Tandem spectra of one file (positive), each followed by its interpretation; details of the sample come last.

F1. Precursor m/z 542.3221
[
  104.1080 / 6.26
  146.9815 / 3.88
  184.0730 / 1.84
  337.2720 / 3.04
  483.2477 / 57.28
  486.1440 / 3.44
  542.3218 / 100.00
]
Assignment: Ion C26H50NNaO7P+, likely [M+Na]+ of C26H50NO7P; structure open. Class: Glycerophospholipids. Estimated probability 0.95. Observed at 1.4 min.
Assigned peaks: 104.1080: C5H14NO+; 146.9815: C2H5NaO4P+; 483.2477: C23H41NaO7P+; 542.3218: C26H50NNaO7P+ (precursor)

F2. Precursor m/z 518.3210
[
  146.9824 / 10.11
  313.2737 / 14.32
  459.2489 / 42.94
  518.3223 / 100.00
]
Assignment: Tentatively the lipid LPC 16:0 (C24H50NO7P, [M+Na]+). Estimated probability 0.64. Observed at 1.5 min.
Assigned peaks: 146.9824: C2H5NaO4P+; 313.2737: C19H37O3+; 459.2489: C21H41NaO7P+; 518.3223: C24H50NNaO7P+ (precursor)

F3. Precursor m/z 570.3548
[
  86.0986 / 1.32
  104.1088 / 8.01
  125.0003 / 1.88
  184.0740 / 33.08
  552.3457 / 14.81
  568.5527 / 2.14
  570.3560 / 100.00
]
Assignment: Probably LPC 22:5, C30H52NO7P, as [M+H]+. Estimated probability 0.89. Observed at 1.6 min.
Assigned peaks: 125.0003: C2H6O4P+; 184.0740: C5H15NO4P+; 552.3457: C30H51NO6P+; 570.3560: C30H53NO7P+ (precursor)

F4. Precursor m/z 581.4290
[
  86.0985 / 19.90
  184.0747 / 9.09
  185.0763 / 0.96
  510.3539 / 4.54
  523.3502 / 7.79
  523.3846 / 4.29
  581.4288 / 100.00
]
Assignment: Tentative composition C29H62N2O7P+. Estimated probability 0.52. Observed at 1.6 min.
Candidates for C29H62N2O7P [M]+, with the chance of each: CCCCCCCCCCCCCCCCCCNC(=O)OCC(COP(=O)(OC)OCC[N+](C)(C)C)OC (in silico) 7%; CCCCCCCCCCCCCCCCCCOCC(COP(=O)(OC)OCC[N+](C)(C)C)OC(=O)NC (in silico) 3%; something else 90%
Assigned peaks: 184.0747: C5H15NO4P+; 510.3539: C25H53NO7P+; 523.3502: C25H52N2O7P+; 523.3846: C26H56N2O6P+; 581.4288: C29H62N2O7P+ (precursor)

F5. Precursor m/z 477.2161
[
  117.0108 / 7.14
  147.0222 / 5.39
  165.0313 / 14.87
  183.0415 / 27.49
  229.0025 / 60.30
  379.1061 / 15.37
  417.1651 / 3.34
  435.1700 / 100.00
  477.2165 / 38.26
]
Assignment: Tentative composition C22H39O7P2+. Class: Benzene and substituted derivatives. Estimated probability 0.74. Observed at 1.8 min.
Assigned peaks: 165.0313: C5H10O4P+; 229.0025: C5H11O6P2+; 379.1061: C15H25O7P2+; 435.1700: C19H33O7P2+; 477.2165: C22H39O7P2+ (precursor)

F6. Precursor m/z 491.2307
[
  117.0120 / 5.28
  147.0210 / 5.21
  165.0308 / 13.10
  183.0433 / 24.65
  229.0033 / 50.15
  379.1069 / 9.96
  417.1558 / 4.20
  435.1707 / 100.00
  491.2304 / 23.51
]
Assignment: Tentative composition C23H41O7P2+. Class: Benzene and substituted derivatives. Estimated probability 0.59. Observed at 1.8 min.
Assigned peaks: 147.0210: C5H8O3P+; 165.0308: C5H10O4P+; 229.0033: C5H11O6P2+; 379.1069: C15H25O7P2+; 435.1707: C19H33O7P2+; 491.2304: C23H41O7P2+ (precursor)

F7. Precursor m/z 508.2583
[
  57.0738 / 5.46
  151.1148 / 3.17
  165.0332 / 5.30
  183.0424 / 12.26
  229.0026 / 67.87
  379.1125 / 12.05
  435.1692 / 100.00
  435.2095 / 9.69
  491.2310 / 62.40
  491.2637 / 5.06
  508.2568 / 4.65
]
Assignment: Tentative composition C23H44NO7P2+. Estimated probability 0.57. Observed at 1.8 min.
Assigned peaks: 229.0026: C5H11O6P2+; 435.1692: C19H33O7P2+; 491.2310: C23H41O7P2+; 508.2568: C23H44NO7P2+ (precursor)

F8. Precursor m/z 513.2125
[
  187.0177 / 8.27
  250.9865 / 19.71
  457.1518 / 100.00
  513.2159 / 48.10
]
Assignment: [M+H]+ of C28H32O9; best candidate, uncertain: COc1c(O)cc2oc(-c3cc(CCC(C)COC=O)c4c(c3)CCC(C)(C)O4)c(OC)c(=O)c2c1O. Estimated probability 0.52. Observed at 1.8 min.
Candidates for C28H32O9 [M+H]+, with the chance of each: COc1c(O)cc2oc(-c3cc(CCC(C)COC=O)c4c(c3)CCC(C)(C)O4)c(OC)c(=O)c2c1O 52%; something else 48%
Assigned peaks: 457.1518: C24H25O9+; 513.2159: C28H33O9+ (precursor)

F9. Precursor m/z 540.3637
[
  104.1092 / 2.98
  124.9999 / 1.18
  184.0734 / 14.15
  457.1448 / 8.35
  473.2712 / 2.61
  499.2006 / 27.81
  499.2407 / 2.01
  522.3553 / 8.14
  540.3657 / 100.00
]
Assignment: The ion is C26H55NO8P+. This scan alone may not settle the call. Observed at 1.8 min.

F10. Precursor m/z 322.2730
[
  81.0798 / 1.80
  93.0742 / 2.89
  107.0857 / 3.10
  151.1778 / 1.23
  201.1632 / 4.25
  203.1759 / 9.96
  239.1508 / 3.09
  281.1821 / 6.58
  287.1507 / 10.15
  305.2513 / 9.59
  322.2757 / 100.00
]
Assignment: The ion is C20H36NO2+. Observed at 1.9 min.

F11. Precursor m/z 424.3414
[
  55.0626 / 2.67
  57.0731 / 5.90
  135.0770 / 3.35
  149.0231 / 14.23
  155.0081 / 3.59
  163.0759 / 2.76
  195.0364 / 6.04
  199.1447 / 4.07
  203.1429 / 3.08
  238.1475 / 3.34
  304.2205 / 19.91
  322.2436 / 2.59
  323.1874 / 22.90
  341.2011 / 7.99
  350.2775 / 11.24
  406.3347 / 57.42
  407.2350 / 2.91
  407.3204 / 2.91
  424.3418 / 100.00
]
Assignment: Tentative composition C25H46NO4+. Observed at 1.9 min.

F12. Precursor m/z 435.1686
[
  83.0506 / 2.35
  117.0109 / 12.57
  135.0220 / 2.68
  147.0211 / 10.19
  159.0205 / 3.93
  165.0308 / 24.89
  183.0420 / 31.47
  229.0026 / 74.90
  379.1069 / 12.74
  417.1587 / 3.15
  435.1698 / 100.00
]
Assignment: Ion C19H33O7P2+, likely [M+H]+ of C19H32O7P2; structure open. Estimated probability 0.81. Observed at 1.9 min.
Candidates for C19H32O7P2 [M+H]+, with the chance of each: CC(C)(C)c1ccc(OP2OCC(CO)(COP(O)O)CO2)c(C(C)(C)C)c1 (in silico) 18%; something else 82%
Assigned peaks: 147.0211: C5H8O3P+; 159.0205: C6H8O3P+; 165.0308: C5H10O4P+; 229.0026: C5H11O6P2+; 379.1069: C15H25O7P2+; 417.1587: C19H31O6P2+; 435.1698: C19H33O7P2+ (precursor)

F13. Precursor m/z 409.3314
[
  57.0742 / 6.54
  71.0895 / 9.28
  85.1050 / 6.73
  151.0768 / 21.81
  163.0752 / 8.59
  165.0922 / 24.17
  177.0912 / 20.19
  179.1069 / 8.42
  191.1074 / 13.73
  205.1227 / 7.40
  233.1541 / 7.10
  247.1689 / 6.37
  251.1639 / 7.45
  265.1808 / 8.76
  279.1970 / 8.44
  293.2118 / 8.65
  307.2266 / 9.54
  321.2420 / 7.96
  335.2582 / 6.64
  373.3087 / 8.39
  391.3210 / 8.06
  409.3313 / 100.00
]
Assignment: Tentative composition C25H45O4+. This scan alone may not settle the call. Estimated probability 0.76. Observed at 2.0 min.
Assigned peaks: 151.0768: C9H11O2+; 163.0752: C10H11O2+; 165.0922: C10H13O2+; 177.0912: C11H13O2+; 179.1069: C11H15O2+; 191.1074: C12H15O2+; 205.1227: C13H17O2+; 251.1639: C15H23O3+; 265.1808: C16H25O3+; 279.1970: C17H27O3+; 293.2118: C18H29O3+; 307.2266: C19H31O3+; 321.2420: C20H33O3+; 335.2582: C21H35O3+; 373.3087: C25H41O2+; 391.3210: C25H43O3+; 409.3313: C25H45O4+ (precursor)

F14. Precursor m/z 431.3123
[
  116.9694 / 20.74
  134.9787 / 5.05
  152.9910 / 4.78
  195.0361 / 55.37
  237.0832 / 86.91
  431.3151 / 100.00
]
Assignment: Tentative composition C25H44NaO4+. This ion alone may not settle the call. Some main peaks are unassigned, so the spectrum may be mixed. Observed at 2.0 min.

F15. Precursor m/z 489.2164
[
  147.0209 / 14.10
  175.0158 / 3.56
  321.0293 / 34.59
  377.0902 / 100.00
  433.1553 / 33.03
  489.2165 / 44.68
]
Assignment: Tentative composition C23H39O7P2+. This ion alone may not settle the call. Estimated probability 0.78. Observed at 2.1 min.
Assigned peaks: 147.0209: C5H8O3P+; 321.0293: C11H15O7P2+; 377.0902: C15H23O7P2+; 433.1553: C19H31O7P2+; 489.2165: C23H39O7P2+ (precursor)

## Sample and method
Source given for the study: Homo sapiens/Rattus norvegicus
Method: QTOF positive mode
Data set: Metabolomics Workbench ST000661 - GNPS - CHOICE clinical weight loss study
